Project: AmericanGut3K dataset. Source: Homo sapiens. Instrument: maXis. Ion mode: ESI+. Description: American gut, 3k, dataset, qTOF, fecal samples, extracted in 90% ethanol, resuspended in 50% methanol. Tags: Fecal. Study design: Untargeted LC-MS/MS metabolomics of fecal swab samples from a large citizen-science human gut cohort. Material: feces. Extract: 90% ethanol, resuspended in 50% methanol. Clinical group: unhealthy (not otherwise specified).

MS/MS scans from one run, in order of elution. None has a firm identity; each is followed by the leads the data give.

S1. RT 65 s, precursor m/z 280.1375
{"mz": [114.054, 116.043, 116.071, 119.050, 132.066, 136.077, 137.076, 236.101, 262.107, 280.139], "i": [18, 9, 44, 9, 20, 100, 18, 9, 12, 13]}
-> Tentative composition C11H22NO7+. This scan alone may not settle the call.

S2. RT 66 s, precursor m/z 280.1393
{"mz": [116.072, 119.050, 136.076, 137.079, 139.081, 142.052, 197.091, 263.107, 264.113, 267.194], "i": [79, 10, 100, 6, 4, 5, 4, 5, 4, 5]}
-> Tentative composition C11H22NO7+. This scan alone may not settle the call. (p = 0.74).
Annotated peaks: 136.076: C8H10NO+

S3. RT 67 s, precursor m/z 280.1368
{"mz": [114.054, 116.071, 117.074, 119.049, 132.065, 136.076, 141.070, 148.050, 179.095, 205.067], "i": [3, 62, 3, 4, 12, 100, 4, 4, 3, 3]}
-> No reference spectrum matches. No formula scored well. Fragments with one fitting formula: 136.076 C8H10NO+, 132.065 C5H10NO3+.

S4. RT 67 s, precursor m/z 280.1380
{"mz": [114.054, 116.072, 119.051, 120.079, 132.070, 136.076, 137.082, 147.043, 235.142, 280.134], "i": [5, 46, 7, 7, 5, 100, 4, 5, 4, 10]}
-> Tentative composition C11H22NO7+. This scan alone may not settle the call. (p = 0.70).
Annotated peaks: 147.043: C9H7O2+ | 136.076: C8H10NO+ | 114.054: C5H8NO2+

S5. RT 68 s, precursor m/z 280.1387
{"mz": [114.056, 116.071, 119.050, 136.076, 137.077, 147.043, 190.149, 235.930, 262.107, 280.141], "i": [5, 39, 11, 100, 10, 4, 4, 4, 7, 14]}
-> Tentative composition C11H22NO7+. This scan alone may not settle the call. (p = 0.78).
Annotated peaks: 280.141: precursor | 147.043: C9H7O2+ | 136.076: C8H10NO+ | 119.050: C8H7O+ | 116.071: C5H10NO2+

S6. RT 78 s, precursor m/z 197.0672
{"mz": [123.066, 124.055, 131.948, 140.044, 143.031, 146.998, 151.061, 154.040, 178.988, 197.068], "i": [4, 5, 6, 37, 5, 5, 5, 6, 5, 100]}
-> Composition C7H9N4O3+; not identified further. This scan alone may not settle the call.

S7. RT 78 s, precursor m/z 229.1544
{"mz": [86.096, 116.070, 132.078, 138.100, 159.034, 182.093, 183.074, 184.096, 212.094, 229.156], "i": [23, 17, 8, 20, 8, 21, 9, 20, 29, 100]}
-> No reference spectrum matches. No formula scored well. Losses from the precursor: C2H7N to 184.096. Fragments with one fitting formula: 116.070 C5H10NO2+, 86.096 C5H12N+.

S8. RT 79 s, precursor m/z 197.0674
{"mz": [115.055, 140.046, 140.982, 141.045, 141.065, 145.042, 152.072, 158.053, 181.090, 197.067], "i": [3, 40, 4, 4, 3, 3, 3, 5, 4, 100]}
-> Likely 1,7-dimethyluric acid, Cn1c(=O)[nH]c2[nH]c(=O)n(C)c2c1=O (C7H8N4O3, [M+H]+).

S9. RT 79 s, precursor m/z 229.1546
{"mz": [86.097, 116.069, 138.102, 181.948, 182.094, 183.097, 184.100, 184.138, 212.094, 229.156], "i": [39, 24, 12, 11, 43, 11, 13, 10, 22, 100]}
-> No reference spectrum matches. No formula scored well. Fragments with one fitting formula: 86.097 C5H12N+.

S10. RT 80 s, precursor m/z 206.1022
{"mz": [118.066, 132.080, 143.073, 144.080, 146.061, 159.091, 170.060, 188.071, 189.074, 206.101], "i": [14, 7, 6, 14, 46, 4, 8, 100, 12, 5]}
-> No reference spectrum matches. No formula scored well. Fragments with one fitting formula: 118.066 C8H8N+.

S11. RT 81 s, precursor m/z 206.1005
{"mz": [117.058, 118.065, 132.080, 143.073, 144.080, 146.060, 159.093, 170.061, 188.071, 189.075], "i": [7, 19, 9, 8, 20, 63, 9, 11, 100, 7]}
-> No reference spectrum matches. No formula scored well. Fragments with one fitting formula: 144.080 C10H10N+, 132.080 C9H10N+, 118.065 C8H8N+.

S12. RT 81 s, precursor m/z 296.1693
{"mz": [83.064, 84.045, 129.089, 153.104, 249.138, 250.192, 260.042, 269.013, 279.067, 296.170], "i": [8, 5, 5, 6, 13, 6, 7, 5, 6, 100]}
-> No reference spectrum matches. No formula scored well. Fragments with one fitting formula: 84.045 C4H6NO+.

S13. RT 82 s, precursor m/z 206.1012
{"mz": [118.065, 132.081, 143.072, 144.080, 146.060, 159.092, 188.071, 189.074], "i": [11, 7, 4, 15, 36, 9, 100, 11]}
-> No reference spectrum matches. No formula scored well. Fragments with one fitting formula: 144.080 C10H10N+, 132.081 C9H10N+, 118.065 C8H8N+.

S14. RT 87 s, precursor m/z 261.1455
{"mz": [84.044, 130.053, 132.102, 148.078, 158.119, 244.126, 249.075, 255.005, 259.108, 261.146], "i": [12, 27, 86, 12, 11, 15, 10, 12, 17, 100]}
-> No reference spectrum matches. No formula scored well. Losses from the precursor: C5H7NO3 to 132.102. Fragments with one fitting formula: 84.044 C4H6NO+.

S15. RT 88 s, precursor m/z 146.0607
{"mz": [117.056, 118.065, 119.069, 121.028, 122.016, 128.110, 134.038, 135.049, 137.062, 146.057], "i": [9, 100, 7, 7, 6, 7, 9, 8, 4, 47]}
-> Tentative composition C9H8NO+. This scan alone may not settle the call. (p = 0.82).
Annotated peaks: 118.065: C8H8N+

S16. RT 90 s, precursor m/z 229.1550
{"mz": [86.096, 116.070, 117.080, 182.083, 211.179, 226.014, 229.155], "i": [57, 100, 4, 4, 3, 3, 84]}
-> Tentative composition C11H21N2O3+. Likely class: Carboxylic acids and derivatives. (p = 0.61).
Annotated peaks: 229.155: precursor | 116.070: C5H10NO2+ | 86.096: C5H12N+
Possible structures for C11H20N2O3 [M+H]+ (probability): H-Ile-Pro-OH, CCC(C)C(N)C(=O)N1CCCC1C(=O)O 22% | Leucylproline, CC(C)CC(N)C(=O)N1CCCC1C(=O)O 7% | not listed 71%

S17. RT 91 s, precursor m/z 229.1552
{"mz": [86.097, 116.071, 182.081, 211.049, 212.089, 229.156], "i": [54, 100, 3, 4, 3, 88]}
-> Ion C11H21N2O3+, likely [M+H]+ of C11H20N2O3; structure open. This scan alone may not settle the call. (p = 0.93).
Annotated peaks: 229.156: precursor | 116.071: C5H10NO2+ | 86.097: C5H12N+
Possible structures for C11H20N2O3 [M+H]+ (probability): H-Ile-Pro-OH, CCC(C)C(N)C(=O)N1CCCC1C(=O)O 17% | Leucylproline, CC(C)CC(N)C(=O)N1CCCC1C(=O)O 13% | not listed 70%

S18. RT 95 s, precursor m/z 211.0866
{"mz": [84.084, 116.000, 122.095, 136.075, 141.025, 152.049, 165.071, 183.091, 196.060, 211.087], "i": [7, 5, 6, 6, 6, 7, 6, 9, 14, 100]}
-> Ion C13H11N2O+, likely [M+H]+ of C13H10N2O; structure open.

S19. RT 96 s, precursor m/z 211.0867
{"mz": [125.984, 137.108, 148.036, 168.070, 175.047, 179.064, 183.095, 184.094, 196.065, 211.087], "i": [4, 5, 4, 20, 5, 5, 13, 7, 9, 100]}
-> Ion C13H11N2O+, likely [M+H]+ of C13H10N2O; structure open.

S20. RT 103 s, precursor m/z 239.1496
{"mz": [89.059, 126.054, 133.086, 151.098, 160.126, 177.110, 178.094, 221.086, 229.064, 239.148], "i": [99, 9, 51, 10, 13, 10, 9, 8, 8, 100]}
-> Ion C10H23O6+, likely [M+H]+ of C10H22O6; structure open. (p = 0.86).
Annotated peaks: 239.148: precursor | 89.059: C4H9O2+
Possible structures for C10H22O6 [M+H]+ (probability): pentaethylene glycol, OCCOCCOCCOCCOCCO 43% | not listed 57%

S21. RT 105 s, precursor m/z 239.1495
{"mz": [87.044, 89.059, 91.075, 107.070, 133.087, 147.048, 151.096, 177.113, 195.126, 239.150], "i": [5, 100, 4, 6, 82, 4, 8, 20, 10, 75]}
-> Likely pentaethylene glycol, OCCOCCOCCOCCOCCO (C10H22O6, [M+H]+). Likely class: Organooxygen compounds. (p = 0.73).
Annotated peaks: 239.150: precursor | 177.113: C8H17O4+ from *CCOCCOCCOCCO | 151.096: C6H15O4+ from *OCCOCCOCCO | 107.070: C4H11O3+ from *OCCOCCO | 91.075: C4H11O2+ from *CCOCCO | 89.059: C4H9O2+ from *CCOCCO | 87.044: C4H7O2+
Possible structures for C10H22O6 [M+H]+ (probability): pentaethylene glycol, OCCOCCOCCOCCOCCO 73% | not listed 27%

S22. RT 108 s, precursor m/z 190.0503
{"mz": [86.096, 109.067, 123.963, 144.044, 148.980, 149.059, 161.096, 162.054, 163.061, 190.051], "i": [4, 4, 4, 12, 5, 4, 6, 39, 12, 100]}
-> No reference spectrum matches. No formula scored well. Losses from the precursor: CO to 162.054, CH2O2 to 144.044.

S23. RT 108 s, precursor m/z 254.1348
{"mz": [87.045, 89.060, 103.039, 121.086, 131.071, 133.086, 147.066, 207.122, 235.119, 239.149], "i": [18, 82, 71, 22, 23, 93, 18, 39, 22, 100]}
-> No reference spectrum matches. No formula scored well. Fragments with one fitting formula: 121.086 C5H13O3+, 103.039 C4H7O3+, 89.060 C4H9O2+, 87.045 C4H7O2+.

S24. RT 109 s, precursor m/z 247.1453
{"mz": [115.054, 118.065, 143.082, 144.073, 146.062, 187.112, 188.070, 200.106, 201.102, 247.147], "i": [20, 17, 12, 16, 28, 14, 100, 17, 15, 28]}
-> [M]+ of C14H19N2O2; best candidate, uncertain: Hypaphorine, C[N+](C)(C)C(Cc1c[nH]c2ccccc12)C(=O)O. (p = 0.58).
Annotated peaks: 201.102: C12H13N2O+ | 200.106: C13H14NO+ | 188.070: C11H10NO2+ | 187.112: C13H15O+ | 143.082: C6H11N2O2+ | 118.065: C8H8N+ | 115.054: C9H7+
Possible structures for C14H19N2O2 [M]+ (probability): Hypaphorine, C[N+](C)(C)C(Cc1c[nH]c2ccccc12)C(=O)O 58% | not listed 42%

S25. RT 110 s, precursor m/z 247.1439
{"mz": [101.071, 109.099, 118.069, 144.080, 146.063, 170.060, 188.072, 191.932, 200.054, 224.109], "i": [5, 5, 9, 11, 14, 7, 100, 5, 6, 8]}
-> Composition C14H19N2O2+; not identified further.

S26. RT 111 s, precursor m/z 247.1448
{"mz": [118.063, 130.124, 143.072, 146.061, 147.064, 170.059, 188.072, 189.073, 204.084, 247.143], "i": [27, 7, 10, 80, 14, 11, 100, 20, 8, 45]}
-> Composition C14H19N2O2+; not identified further. This scan alone may not settle the call.

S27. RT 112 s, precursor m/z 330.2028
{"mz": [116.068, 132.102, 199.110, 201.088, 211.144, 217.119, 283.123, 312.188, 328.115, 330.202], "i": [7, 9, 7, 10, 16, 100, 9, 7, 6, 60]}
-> Tentative composition C15H28N3O5+. (p = 0.59).
Annotated peaks: 330.202: precursor | 217.119: C9H17N2O4+ | 211.144: C11H19N2O2+ | 132.102: C6H14NO2+
Possible structures for C15H27N3O5 [M+H]+ (probability): Ile-Pro-Thr, CCC(C)C(N)C(=O)N1CCCC1C(=O)NC(C(=O)O)C(C)O 38% | Leu-Pro-Thr, CC(C)CC(N)C(=O)N1CCCC1C(=O)NC(C(=O)O)C(C)O 7% | not listed 55%

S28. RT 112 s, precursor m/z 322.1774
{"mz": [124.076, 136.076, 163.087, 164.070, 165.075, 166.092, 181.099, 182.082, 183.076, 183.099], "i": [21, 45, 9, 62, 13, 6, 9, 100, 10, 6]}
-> Tentative composition C16H24N3O4+. (p = 0.79).
Annotated peaks: 183.076: C8H11N2O3+ | 182.082: C9H12NO3+ | 164.070: C9H10NO2+ | 163.087: C9H11N2O+ | 136.076: C8H10NO+ | 124.076: C7H10NO+

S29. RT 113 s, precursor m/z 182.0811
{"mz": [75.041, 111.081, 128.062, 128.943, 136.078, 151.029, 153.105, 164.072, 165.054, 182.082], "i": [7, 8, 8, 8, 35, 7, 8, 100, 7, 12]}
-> Composition C9H12NO3+; not identified further. This scan alone may not settle the call.

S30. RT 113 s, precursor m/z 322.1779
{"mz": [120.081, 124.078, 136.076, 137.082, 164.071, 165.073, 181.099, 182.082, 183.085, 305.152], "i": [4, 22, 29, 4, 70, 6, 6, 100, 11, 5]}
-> Tentative composition C16H24N3O4+. The call may need more than this one scan. (p = 0.57).
Annotated peaks: 182.082: C9H12NO3+ | 164.071: C9H10NO2+ | 136.076: C8H10NO+ | 120.081: C8H10N+

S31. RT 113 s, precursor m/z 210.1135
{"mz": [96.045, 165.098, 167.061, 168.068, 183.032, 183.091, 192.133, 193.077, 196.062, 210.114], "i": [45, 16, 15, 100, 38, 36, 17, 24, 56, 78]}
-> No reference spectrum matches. No formula scored well. Fragments with one fitting formula: 96.045 C5H6NO+.

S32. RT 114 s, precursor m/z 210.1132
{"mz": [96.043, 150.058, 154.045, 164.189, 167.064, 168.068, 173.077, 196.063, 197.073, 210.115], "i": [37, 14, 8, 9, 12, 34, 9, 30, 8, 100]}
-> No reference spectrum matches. No formula scored well.

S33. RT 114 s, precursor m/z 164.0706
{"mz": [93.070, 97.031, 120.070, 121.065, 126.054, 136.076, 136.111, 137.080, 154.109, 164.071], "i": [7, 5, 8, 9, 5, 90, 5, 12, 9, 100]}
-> Composition C9H10NO2+; not identified further. This scan alone may not settle the call.

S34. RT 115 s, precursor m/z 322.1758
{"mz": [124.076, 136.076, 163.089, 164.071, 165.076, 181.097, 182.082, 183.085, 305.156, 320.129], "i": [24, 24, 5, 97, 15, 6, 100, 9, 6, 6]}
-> Tentative composition C16H24N3O4+. (p = 0.79).
Annotated peaks: 182.082: C9H12NO3+ | 181.097: C9H13N2O2+ | 164.071: C9H10NO2+ | 136.076: C8H10NO+ | 124.076: C7H10NO+
